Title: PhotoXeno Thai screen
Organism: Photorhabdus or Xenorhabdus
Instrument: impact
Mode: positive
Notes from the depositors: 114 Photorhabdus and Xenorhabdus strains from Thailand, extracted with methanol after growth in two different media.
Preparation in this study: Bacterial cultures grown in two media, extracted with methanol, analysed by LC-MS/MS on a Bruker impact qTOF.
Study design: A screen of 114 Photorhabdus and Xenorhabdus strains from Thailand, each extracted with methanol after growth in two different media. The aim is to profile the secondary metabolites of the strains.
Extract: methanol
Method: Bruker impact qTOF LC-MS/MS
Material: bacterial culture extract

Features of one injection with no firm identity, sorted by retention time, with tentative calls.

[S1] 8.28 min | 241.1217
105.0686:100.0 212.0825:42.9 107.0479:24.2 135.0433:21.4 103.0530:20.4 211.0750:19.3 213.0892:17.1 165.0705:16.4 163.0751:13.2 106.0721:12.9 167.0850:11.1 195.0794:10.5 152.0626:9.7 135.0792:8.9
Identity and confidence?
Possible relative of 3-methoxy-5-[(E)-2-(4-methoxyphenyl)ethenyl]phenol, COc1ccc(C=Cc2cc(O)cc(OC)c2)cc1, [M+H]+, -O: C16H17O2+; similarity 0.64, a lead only. Candidate ion formulas, none certain: C16H17O2+ 0.89. Under C16H17O2+: main product ions: 213.0892 C14H13O2+, 211.0750 C14H11O2+, 195.0794 C14H11O+, 167.0850 C13H11+, 165.0705 C13H9+, 163.0751 C10H11O2+, 135.0792 C9H11O+, 135.0433 C8H7O2+, 107.0479 C7H7O+, 105.0686 C8H9+, 103.0530 C8H7+. Losses from the precursor: C2H4 to 213.0892, C2H6O to 195.0794, C6H6 to 163.0751.

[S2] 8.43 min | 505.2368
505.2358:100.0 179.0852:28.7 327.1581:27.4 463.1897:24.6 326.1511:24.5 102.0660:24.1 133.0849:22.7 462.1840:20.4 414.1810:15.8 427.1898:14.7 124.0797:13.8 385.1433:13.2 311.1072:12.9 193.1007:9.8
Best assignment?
Candidate ion formulas, none certain: C34H33O4+ 0.17; C22H37N2O11+ 0.08. Losses from the precursor: C3H6 to 463.1897, C6H6 to 427.1898.

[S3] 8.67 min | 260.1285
117.0690:100.0[C9H9+ (C6H9NO3 lost)] 183.0922:52.6 129.0684:32.2[C10H9+ (C5H9NO3 lost)] 115.0529:28.0[C9H7+ (C6H11NO3 lost)] 128.0616:22.2 111.0426:18.5[C6H7O2+ (C9H11NO lost)] 257.1524:16.8 105.0692:14.2[C8H9+ (C7H9NO3 lost)] 131.0838:10.8[C10H11+ (C5H7NO3 lost)] 156.0817:9.3[C11H10N+ (C4H8O3 lost)] 103.0537:8.2[C8H7+ (C7H11NO3 lost)] 127.0761:7.9[C7H11O2+ (C8H7NO lost)] 155.0850:7.7[C12H11+ (C3H7NO3 lost)] 116.0600:7.4
Identity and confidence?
Best ion formula, uncertain: C15H18NO3+. Estimated probability 0.80.
